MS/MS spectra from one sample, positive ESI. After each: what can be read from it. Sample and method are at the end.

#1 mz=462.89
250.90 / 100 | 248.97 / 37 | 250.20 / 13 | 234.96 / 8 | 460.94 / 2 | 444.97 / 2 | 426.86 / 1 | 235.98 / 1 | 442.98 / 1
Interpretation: Reads as inorganic or metal-containing ion. Observed at 2807 s.

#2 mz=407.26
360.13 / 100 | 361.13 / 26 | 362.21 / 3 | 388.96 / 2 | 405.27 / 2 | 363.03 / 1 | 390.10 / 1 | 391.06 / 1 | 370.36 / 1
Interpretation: Tentative composition C27H35O3+. Observed at 3079 s.

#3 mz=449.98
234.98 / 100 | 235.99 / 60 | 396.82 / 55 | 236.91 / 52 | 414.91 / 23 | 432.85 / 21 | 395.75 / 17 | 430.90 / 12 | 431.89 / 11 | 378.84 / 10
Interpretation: Reads as inorganic or metal-containing ion. Observed at 2811 s.

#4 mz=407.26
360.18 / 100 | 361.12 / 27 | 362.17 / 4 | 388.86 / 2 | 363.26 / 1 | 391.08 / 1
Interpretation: Tentative composition C27H35O3+. Observed at 3213 s.

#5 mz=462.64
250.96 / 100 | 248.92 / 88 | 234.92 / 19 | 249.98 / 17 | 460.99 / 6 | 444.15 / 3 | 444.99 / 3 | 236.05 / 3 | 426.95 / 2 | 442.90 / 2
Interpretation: Reads as inorganic or metal-containing ion. Observed at 2832 s.

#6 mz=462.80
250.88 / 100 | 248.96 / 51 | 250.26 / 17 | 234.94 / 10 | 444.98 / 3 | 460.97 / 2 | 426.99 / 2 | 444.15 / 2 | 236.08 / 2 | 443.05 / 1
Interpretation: Reads as inorganic or metal-containing ion. Observed at 2803 s.

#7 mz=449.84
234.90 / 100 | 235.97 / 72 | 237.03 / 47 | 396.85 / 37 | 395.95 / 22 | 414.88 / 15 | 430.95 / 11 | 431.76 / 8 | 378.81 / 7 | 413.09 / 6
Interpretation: Reads as inorganic or metal-containing ion. Observed at 2806 s.

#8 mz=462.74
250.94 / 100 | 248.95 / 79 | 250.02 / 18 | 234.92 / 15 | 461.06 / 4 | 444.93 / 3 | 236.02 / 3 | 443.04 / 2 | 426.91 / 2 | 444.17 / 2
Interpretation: Reads as inorganic or metal-containing ion. Observed at 2836 s.

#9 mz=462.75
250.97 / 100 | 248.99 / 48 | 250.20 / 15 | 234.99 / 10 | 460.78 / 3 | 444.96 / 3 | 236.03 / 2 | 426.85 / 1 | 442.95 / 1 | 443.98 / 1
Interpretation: Reads as inorganic or metal-containing ion. Observed at 2805 s.

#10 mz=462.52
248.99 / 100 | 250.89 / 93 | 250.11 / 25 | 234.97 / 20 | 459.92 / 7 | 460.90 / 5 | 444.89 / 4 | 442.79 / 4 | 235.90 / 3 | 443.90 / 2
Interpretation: Reads as inorganic or metal-containing ion. Observed at 2831 s.

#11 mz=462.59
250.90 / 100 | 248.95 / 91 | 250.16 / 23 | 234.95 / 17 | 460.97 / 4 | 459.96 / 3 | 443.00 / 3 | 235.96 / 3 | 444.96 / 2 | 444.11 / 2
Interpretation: Reads as inorganic or metal-containing ion. Observed at 2827 s.

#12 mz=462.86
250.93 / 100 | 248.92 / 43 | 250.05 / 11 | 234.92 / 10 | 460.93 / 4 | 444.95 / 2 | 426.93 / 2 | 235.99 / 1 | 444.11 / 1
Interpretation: Reads as inorganic or metal-containing ion. Observed at 2813 s.

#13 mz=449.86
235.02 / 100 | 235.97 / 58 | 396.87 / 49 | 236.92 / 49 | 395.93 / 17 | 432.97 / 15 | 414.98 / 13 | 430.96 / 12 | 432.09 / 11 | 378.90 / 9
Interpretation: Reads as inorganic or metal-containing ion. Observed at 2808 s.

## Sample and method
Organism or sample type: Natronocalculus amylovorans
Mass spectrometer: LTQ XL
Sample metadata: setting: hypersaline lake isolate; material: archaeal biomass lipid extract
Dataset: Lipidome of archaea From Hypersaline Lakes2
